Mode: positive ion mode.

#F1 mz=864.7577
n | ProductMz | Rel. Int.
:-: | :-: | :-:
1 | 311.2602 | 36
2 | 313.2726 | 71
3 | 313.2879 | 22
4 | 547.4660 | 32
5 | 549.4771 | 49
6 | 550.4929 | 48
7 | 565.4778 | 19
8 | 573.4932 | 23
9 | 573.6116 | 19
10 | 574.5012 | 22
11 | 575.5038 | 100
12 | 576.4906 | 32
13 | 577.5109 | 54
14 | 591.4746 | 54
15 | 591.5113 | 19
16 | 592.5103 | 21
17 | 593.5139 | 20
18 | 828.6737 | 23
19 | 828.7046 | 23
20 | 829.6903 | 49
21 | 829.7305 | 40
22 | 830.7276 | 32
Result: Best ion formula, uncertain: C53H102NO7+. RT = 403 s Energy setting: 20.
Peak formulas, by exact mass: 313.2726: C19H37O3+; 313.2879: C23H37+; 549.4771: C34H63NO4+•; 574.5012: C33H68NO6+; 575.5038: C37H67O4+; 593.5139: C37H69O5+; 829.7305: C53H97O6+; 830.7276: C52H96NO6+

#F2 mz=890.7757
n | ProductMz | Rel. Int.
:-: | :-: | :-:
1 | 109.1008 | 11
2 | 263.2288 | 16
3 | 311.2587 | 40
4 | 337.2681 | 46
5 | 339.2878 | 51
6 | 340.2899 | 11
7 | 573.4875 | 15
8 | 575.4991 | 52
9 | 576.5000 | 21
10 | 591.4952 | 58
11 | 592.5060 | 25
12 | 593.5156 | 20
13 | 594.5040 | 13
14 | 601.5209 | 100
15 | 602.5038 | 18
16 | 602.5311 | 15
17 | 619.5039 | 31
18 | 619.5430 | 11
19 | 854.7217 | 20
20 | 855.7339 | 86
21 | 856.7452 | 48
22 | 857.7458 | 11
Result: Best ion formula, uncertain: C55H104NO7+. RT = 403 s Energy setting: 20.

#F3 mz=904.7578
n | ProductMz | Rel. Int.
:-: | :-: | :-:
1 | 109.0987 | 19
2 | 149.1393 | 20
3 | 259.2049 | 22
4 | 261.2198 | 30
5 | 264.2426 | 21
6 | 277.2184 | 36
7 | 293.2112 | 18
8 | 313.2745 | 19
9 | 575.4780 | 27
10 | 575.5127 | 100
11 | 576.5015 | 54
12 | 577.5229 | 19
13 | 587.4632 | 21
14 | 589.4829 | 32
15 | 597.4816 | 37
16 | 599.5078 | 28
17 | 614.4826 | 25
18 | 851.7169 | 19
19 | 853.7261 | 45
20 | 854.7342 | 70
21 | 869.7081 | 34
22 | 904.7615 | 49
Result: Best ion formula, uncertain: C55H102NO8+. This scan alone may not settle the call. RT = 403 s Energy setting: 20.
Peak formulas, by exact mass: 259.2049: C18H27O+; 261.2198: C18H29O+; 293.2112: C18H29O3+; 313.2745: C19H37O3+; 576.5015: C36H66NO4+; 577.5229: C37H69O4+; 587.4632: C37H63O5+; 589.4829: C37H65O5+; 851.7169: C55H95O6+; 904.7615: precursor

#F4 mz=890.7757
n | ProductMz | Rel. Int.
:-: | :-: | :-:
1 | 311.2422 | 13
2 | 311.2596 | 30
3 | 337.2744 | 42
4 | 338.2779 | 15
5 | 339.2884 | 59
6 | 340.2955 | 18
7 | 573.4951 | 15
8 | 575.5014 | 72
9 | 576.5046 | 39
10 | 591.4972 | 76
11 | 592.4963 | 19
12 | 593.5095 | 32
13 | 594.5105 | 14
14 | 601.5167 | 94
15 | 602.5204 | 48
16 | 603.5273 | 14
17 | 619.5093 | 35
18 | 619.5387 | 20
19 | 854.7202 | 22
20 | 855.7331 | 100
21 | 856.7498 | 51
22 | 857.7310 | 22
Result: The ion is C55H104NO7+. Likely class: Glycerolipids. RT = 404 s Energy setting: 20.
Peak formulas, by exact mass: 311.2596: C19H35O3+; 337.2744: C21H37O3+; 339.2884: C21H39O3+; 575.5014: C37H67O4+; 591.4972: C37H67O5+; 592.4963: C36H66NO5+; 601.5167: C39H69O4+; 856.7498: C55H100O6+•

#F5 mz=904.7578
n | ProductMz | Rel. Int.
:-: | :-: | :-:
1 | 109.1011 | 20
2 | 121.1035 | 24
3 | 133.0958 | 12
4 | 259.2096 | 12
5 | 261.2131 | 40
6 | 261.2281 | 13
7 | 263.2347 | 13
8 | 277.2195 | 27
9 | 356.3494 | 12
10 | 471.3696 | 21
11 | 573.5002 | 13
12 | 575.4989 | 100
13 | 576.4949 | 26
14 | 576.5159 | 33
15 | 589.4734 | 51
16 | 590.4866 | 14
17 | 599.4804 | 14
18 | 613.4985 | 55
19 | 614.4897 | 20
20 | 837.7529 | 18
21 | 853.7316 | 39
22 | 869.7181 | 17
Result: Best ion formula, uncertain: C55H102NO8+. This scan alone may not settle the call. RT = 404 s Energy setting: 20.

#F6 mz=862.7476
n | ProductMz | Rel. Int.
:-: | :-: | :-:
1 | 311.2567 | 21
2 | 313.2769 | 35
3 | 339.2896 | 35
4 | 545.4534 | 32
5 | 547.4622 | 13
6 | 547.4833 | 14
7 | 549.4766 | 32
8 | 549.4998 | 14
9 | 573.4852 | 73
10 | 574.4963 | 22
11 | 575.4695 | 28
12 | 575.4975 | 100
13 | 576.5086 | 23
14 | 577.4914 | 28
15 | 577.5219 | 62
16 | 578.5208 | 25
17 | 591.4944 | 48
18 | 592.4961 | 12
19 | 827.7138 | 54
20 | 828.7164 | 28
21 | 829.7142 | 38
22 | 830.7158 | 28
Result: Best ion formula, uncertain: C53H100NO7+. Likely class: Glycerolipids. RT = 404 s Energy setting: 20.
Peak formulas, by exact mass: 311.2567: C19H35O3+; 313.2769: C22H35N+•; 339.2896: C21H39O3+; 545.4534: C35H61O4+; 547.4622: C34H61NO4+•; 549.4766: C34H63NO4+•; 573.4852: C37H65O4+; 574.4963: C37H66O4+•; 575.4695: C36H63O5+; 576.5086: C37H68O4+•; 577.5219: C37H69O4+; 591.4944: C37H67O5+; 827.7138: C53H95O6+; 828.7164: C53H96O6+•; 829.7142: C52H95NO6+•

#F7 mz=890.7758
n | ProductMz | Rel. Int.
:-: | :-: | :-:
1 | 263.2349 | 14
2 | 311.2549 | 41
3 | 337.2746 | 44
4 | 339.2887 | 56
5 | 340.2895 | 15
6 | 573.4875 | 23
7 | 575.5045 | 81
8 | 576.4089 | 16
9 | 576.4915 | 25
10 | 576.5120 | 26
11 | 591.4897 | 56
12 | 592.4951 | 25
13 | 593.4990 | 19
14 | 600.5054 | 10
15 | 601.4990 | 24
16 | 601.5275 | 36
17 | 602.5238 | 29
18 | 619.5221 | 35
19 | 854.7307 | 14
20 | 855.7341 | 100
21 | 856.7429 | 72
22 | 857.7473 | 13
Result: Best ion formula, uncertain: C55H104NO7+. RT = 404 s Energy setting: 20.
Peak formulas, by exact mass: 337.2746: C21H37O3+; 339.2887: C21H39O3+; 573.4875: C37H65O4+; 575.5045: C37H67O4+; 576.5120: C37H68O4+•; 591.4897: C36H65NO5+•; 593.4990: C36H67NO5+•; 602.5238: C39H70O4+•; 854.7307: C55H98O6+•; 856.7429: C54H98NO6+

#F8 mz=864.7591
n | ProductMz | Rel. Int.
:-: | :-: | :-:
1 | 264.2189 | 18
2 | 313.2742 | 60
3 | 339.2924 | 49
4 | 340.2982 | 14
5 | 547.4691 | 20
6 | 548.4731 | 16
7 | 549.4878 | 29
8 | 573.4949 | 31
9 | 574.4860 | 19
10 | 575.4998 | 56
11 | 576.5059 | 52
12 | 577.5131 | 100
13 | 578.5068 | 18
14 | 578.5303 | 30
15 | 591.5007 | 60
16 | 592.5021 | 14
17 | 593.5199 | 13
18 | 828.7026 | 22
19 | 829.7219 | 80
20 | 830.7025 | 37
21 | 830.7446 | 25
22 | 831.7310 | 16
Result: Best ion formula, uncertain: C53H102NO7+. This scan alone may not settle the call. RT = 404 s Energy setting: 20.

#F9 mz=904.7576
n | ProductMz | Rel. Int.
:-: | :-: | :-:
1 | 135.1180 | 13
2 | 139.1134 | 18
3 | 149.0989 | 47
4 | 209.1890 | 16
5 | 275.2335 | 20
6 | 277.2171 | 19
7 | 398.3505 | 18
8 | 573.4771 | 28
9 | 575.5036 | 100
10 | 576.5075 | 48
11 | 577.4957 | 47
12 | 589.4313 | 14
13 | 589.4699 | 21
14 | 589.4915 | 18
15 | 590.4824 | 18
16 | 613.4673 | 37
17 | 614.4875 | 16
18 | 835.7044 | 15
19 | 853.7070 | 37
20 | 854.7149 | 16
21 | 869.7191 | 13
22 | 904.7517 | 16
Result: Best ion formula, uncertain: C55H102NO8+. This scan alone may not settle the call. RT = 405 s Energy setting: 20.
Peak formulas, by exact mass: 209.1890: C14H25O+; 277.2171: C18H29O2+; 573.4771: C36H63NO4+•; 575.5036: C37H67O4+; 589.4313: C35H59NO6+•; 613.4673: C35H65O8+; 614.4875: C39H66O5+•; 835.7044: C51H95O8+; 869.7191: C55H97O7+; 904.7517: precursor

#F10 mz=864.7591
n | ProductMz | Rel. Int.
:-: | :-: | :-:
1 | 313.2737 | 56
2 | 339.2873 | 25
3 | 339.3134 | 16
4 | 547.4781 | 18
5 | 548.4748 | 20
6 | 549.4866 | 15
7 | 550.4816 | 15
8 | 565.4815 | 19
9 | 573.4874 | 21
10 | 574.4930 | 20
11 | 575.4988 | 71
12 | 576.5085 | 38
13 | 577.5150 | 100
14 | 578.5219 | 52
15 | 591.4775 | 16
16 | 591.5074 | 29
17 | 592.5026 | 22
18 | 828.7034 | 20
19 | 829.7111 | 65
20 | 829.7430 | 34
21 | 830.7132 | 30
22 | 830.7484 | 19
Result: Best ion formula, uncertain: C53H102NO7+. This scan alone may not settle the call. RT = 405 s Energy setting: 20.

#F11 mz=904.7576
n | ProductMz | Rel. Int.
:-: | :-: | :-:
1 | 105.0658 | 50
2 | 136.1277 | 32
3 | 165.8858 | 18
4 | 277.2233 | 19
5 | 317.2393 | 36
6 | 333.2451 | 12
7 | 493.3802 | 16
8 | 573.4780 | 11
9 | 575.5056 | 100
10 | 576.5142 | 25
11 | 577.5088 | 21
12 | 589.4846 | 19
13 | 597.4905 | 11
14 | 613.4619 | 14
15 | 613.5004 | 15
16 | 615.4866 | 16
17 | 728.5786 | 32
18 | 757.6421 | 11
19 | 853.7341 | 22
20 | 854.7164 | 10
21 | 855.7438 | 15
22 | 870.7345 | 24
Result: Best ion formula, uncertain: C55H102NO8+. This scan alone may not settle the call. RT = 405 s Energy setting: 20.
Peak formulas, by exact mass: 333.2451: C24H31N+•; 493.3802: C37H49+; 573.4780: C36H63NO4+•; 575.5056: C37H67O4+; 576.5142: C37H68O4+•; 589.4846: C37H65O5+; 613.5004: C36H69O7+; 870.7345: C55H98O7+•

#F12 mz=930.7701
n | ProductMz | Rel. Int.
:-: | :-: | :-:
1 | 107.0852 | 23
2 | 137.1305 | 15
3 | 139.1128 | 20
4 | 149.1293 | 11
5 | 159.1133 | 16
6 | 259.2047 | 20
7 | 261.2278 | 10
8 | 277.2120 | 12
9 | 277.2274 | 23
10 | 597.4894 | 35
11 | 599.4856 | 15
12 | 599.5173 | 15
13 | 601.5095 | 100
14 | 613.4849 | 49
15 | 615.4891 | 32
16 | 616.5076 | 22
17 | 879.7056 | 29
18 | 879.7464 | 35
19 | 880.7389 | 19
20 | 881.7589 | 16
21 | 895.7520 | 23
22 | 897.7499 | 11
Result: Best ion formula, uncertain: C57H104NO8+. This scan alone may not settle the call. RT = 405 s Energy setting: 20.
Peak formulas, by exact mass: 107.0852: C8H11+; 139.1128: C9H15O+; 259.2047: C18H27O+; 597.4894: C39H65O4+; 599.4856: C35H67O7+; 601.5095: C38H67NO4+•; 613.4849: C39H65O5+; 615.4891: C38H65NO5+•; 616.5076: C39H68O5+•; 880.7389: C56H98NO6+

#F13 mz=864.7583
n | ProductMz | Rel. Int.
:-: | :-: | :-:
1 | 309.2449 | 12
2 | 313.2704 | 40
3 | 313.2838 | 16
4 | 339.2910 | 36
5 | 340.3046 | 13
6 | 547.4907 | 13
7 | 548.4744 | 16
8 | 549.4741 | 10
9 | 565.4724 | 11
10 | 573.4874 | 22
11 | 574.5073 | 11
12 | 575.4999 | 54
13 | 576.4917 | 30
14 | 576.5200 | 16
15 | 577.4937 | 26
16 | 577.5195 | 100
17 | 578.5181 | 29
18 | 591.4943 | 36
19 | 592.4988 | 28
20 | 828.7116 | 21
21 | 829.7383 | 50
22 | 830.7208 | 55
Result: Best ion formula, uncertain: C53H102NO7+. This scan alone may not settle the call. RT = 406 s Energy setting: 20.
Peak formulas, by exact mass: 309.2449: C22H31N+•; 339.2910: C21H39O3+; 547.4907: C32H67O6+; 549.4741: C31H65O7+; 565.4724: C34H63NO5+•; 574.5073: C33H68NO6+; 575.4999: C37H67O4+; 576.5200: C33H70NO6+; 577.5195: C37H69O4+; 578.5181: C36H68NO4+; 830.7208: C52H96NO6+

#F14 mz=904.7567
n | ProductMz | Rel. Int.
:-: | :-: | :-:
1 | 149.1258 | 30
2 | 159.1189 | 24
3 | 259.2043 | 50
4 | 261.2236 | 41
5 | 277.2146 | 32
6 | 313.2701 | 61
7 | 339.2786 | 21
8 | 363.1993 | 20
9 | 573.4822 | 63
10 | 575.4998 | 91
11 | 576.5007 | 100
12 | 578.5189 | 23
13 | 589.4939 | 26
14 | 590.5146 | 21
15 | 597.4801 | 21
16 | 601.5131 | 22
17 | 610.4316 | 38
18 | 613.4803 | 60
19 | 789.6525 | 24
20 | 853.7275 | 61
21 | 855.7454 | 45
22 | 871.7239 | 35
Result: Best ion formula, uncertain: C55H102NO8+. This scan alone may not settle the call. RT = 406 s Energy setting: 20.

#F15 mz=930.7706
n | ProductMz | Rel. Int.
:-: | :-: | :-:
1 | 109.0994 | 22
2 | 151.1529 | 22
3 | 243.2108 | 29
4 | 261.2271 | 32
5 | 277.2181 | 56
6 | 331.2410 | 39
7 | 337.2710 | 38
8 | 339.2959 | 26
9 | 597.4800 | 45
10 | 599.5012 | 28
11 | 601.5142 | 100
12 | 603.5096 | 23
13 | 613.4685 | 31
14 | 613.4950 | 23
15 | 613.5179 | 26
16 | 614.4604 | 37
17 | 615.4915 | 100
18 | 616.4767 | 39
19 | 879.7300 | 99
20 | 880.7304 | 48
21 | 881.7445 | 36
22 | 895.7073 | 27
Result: Best ion formula, uncertain: C57H104NO8+. RT = 406 s Energy setting: 20.

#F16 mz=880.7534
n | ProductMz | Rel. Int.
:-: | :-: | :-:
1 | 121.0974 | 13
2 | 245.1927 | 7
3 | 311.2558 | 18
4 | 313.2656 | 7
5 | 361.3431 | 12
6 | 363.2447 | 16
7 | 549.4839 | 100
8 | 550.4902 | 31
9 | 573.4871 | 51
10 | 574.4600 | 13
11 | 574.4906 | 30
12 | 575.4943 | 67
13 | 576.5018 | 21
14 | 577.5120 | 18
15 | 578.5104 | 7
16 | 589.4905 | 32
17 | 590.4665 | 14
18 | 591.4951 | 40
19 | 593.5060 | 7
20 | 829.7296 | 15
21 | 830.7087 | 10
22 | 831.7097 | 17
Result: Best ion formula, uncertain: C53H102NO8+. This scan alone may not settle the call. RT = 406 s Energy setting: 20.

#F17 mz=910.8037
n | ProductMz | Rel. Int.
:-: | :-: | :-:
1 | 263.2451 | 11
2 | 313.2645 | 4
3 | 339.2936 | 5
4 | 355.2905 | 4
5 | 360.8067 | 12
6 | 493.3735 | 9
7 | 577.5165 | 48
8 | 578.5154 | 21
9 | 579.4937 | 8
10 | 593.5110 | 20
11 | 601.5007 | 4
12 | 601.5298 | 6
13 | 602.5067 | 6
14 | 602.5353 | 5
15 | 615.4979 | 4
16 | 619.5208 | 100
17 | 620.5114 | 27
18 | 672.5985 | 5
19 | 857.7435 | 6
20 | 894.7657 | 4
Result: The ion is C55H108NO8+. Some main peaks are unassigned, so the spectrum may be mixed. RT = 407 s Energy setting: 20.

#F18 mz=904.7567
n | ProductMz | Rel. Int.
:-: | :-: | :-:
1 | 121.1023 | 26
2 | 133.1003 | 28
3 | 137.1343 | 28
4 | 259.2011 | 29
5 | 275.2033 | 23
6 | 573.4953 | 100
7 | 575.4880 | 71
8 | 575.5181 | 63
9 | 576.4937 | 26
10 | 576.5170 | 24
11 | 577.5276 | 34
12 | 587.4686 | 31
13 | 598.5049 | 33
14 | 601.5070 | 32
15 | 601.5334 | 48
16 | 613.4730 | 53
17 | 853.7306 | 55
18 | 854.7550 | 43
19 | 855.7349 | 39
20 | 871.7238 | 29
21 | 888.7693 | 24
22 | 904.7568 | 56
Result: Best ion formula, uncertain: C55H102NO8+. This scan alone may not settle the call. RT = 407 s Energy setting: 20.

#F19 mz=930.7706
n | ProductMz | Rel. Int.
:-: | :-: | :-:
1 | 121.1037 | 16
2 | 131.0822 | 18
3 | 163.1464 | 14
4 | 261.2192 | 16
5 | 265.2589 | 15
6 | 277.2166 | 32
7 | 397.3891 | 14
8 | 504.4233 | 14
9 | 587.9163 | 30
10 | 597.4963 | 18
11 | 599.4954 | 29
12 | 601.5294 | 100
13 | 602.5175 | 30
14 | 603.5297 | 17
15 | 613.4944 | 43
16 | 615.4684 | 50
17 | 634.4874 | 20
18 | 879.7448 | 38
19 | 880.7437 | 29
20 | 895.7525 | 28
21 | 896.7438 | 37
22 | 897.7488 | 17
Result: Best ion formula, uncertain: C57H104NO8+. This scan alone may not settle the call. RT = 407 s Energy setting: 20.
Peak formulas, by exact mass: 277.2166: C18H29O2+; 602.5175: C38H68NO4+; 880.7437: C56H98NO6+; 896.7438: C57H100O7+•

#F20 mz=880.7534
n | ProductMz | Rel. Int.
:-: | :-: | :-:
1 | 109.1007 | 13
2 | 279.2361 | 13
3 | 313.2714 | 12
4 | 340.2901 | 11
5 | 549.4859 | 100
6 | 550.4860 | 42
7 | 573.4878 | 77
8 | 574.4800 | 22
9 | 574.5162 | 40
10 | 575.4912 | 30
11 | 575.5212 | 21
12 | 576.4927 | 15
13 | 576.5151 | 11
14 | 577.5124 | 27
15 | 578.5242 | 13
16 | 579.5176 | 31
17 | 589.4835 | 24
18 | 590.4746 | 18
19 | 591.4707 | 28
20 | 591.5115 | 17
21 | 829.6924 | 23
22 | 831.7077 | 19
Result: Best ion formula, uncertain: C53H102NO8+. This scan alone may not settle the call. RT = 407 s Energy setting: 20.
Peak formulas, by exact mass: 109.1007: C8H13+; 549.4859: C35H65O4+; 550.4860: C34H64NO4+; 575.5212: C34H71O6+; 576.5151: C37H68O4+•; 831.7077: C52H95O7+

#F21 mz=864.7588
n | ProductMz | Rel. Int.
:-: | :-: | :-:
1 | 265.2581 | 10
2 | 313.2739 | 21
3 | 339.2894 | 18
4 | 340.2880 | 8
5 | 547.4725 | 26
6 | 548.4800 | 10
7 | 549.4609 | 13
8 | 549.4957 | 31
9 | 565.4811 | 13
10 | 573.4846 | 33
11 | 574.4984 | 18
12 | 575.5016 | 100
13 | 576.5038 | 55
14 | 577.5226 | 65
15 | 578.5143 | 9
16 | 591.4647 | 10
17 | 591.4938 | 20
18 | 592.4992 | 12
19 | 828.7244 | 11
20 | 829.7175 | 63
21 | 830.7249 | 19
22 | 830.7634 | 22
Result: Best ion formula, uncertain: C53H102NO7+. RT = 408 s Energy setting: 20.
Peak formulas, by exact mass: 313.2739: C19H37O3+; 339.2894: C21H39O3+; 547.4725: C35H63O4+; 548.4800: C35H64O4+•; 565.4811: C35H65O5+; 574.4984: C37H66O4+•; 575.5016: C37H67O4+; 577.5226: C37H69O4+; 578.5143: C36H68NO4+; 828.7244: C53H96O6+•; 830.7249: C52H96NO6+

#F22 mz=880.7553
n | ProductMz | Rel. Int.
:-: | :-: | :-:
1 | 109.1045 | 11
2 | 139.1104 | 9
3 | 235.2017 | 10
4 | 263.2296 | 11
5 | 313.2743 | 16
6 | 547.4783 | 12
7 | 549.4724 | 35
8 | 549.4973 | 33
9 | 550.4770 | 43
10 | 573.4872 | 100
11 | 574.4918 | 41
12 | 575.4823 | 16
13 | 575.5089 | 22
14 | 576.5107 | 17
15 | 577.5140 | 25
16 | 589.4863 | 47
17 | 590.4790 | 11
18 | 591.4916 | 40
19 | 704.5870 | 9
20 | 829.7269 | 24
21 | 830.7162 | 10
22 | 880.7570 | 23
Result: Best ion formula, uncertain: C53H102NO8+. This scan alone may not settle the call. RT = 408 s Energy setting: 20.

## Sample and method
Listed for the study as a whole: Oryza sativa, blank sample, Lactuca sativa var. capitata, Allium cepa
Mass spectrometer: Waters Xevo G2 Q-Tof
This injection: tissue: fruit storage parenchyma(fruit flesh); organism: Persea americana
Study: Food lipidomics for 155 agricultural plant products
